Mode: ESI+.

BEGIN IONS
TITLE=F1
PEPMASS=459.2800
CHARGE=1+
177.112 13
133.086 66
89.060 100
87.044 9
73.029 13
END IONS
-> [M+H]+ of C20H42O11; best candidate, uncertain: decaethylene glycol, OCCOCCOCCOCCOCCOCCOCCOCCOCCOCCO. Class: Organooxygen compounds. (p = 0.66). RT = 0.6 min.
Peak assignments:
- 73.029 = C3H5O2+
- 87.044 = C4H7O2+
- 89.060 = C4H9O2+
- 177.112 = C8H17O4+
Ranked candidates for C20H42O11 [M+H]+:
- decaethylene glycol, OCCOCCOCCOCCOCCOCCOCCOCCOCCOCCO, p=0.66
- other, p=0.34

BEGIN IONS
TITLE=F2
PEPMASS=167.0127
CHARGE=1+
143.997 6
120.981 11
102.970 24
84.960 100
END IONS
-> Likely inorganic or metal-containing ion. (p = 0.80). RT = 0.7 min

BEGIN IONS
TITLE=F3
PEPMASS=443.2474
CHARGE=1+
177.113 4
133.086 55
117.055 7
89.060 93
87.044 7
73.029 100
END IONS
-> C19H39O11+; most likely C19H38O11 as [M+H]+. No structure assigned. (p = 0.76). RT = 0.7 min.
Peak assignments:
- 73.029 = C3H5O2+
- 87.044 = C4H7O2+
- 89.060 = C4H9O2+
- 117.055 = C5H9O3+
- 177.113 = C8H17O4+
Ranked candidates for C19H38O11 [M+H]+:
- O=COCCOCCOCCOCCOCCOCCOCCOCCOCCO (in silico), p=0.17
- O=C(O)CCOCCOCCOCCOCCOCCOCCOCCOCCO, p=0.05
- other, p=0.78

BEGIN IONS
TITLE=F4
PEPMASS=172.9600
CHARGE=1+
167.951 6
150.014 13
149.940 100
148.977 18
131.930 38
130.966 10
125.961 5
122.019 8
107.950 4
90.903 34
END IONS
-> Likely inorganic or metal-containing ion. (p = 0.80). RT = 0.7 min

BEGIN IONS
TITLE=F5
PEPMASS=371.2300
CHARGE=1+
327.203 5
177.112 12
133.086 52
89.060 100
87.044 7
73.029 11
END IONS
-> [M+H]+ of C16H34O9; probably Octaethylene glycol, OCCOCCOCCOCCOCCOCCOCCOCCO or a near isomer. (p = 0.77). RT = 0.7 min.
Peak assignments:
- 73.029 = C3H5O2+
- 87.044 = C4H7O2+
- 89.060 = C4H9O2+
- 177.112 = C8H17O4+
- 327.203 = C14H31O8+ (C2H4O lost)
Ranked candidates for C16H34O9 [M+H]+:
- Octaethylene glycol, OCCOCCOCCOCCOCCOCCOCCOCCO, p=0.46
- other, p=0.54

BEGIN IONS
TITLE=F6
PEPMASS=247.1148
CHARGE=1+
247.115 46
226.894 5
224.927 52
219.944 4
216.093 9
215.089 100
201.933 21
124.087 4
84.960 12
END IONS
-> Tentative composition C9H20NaO6+. A better scan would help confirm this. (p = 0.76). RT = 0.8 min.
Peak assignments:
- 215.089 = C8H16NaO5+ (CH4O lost)
- 247.115 = precursor

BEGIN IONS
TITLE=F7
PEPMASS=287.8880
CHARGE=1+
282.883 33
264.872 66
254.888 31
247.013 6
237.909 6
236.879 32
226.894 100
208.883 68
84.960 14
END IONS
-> Likely inorganic or metal-containing ion. (p = 0.80). RT = 0.8 min

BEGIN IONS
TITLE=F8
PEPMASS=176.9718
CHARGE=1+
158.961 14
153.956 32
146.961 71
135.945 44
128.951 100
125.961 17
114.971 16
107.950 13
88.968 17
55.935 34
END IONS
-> Likely inorganic or metal-containing ion. (p = 0.80). RT = 0.8 min

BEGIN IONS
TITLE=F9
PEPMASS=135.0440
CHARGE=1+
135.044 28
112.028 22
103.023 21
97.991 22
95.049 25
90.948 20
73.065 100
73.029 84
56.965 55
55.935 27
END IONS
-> Tentative composition C8H7O2+. A better scan would help confirm this. Some main peaks are unassigned, so the spectrum may be mixed. RT = 0.8 min

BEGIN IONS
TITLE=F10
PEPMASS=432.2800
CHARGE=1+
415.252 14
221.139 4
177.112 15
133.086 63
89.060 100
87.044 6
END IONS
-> Likely Nonaethylene glycol, OCCOCCOCCOCCOCCOCCOCCOCCOCCO (C18H38O10, [M+NH4]+). Class: Organooxygen compounds. (p = 0.88). RT = 0.8 min.
Peak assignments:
- 87.044 = C4H7O2+
- 89.060 = C4H9O2+
- 177.112 = C8H17O4+
- 221.139 = C10H21O5+
- 415.252 = C18H39O10+ (NH3 lost)
Ranked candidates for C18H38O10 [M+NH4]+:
- Nonaethylene glycol, OCCOCCOCCOCCOCCOCCOCCOCCOCCO, p=0.88
- other, p=0.12

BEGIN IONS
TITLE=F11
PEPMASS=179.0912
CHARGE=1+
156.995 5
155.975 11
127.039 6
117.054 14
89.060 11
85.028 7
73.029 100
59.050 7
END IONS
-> C7H15O5+; most likely C7H14O5 as [M+H]+. No structure assigned. A better scan would help confirm this. (p = 0.77). RT = 0.8 min.
Peak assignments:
- 59.050 = C3H7O+
- 73.029 = C3H5O2+
- 85.028 = C4H5O2+ (C3H10O3 lost)
- 89.060 = C4H9O2+ (C3H6O3 lost)
- 117.054 = C5H9O3+ (C2H6O2 lost)
- 127.039 = C6H7O3+ (CH8O2 lost)
Ranked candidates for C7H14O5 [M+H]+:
- 2-ethoxyoxane-3,4,5-triol, CCOC1OCC(O)C(O)C1O, p=0.16
- 5,6-dimethoxyoxane-3,4-diol, COC1OCC(O)C(O)C1OC, p=0.04
- other, p=0.80

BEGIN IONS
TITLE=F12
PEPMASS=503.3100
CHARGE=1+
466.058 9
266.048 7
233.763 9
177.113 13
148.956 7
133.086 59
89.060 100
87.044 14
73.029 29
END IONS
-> Low-mass fragments fit 89.060 C4H9O2+, 87.044 C4H7O2+, 73.029 C3H5O2+. Often a marker: 89.060 (polyethylene glycol unit); isomers are possible. Ranked ion formulas (unconfirmed): C28H43N2O6+, score 0.10. RT = 0.8 min

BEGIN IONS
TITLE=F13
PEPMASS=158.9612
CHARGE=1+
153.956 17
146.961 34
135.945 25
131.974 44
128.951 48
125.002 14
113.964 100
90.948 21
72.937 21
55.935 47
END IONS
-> Likely inorganic or metal-containing ion. (p = 0.80). RT = 0.8 min

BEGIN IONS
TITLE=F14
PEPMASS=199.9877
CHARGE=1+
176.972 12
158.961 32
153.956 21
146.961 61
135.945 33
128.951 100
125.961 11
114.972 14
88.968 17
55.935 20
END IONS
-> Likely inorganic or metal-containing ion. (p = 0.80). RT = 0.8 min

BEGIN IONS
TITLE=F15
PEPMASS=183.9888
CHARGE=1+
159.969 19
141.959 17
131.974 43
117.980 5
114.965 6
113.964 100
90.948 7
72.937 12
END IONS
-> Likely inorganic or metal-containing ion. (p = 0.80). RT = 0.8 min

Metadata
Source given for the study: environmental samples
Mass spectrometer: Q Exactive
Study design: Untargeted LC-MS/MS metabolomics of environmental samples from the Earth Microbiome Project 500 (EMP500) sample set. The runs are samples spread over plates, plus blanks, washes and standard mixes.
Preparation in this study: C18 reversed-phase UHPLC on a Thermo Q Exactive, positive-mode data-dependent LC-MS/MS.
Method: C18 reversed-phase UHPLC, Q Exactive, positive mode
Dataset: EMP 500 Metabolomics
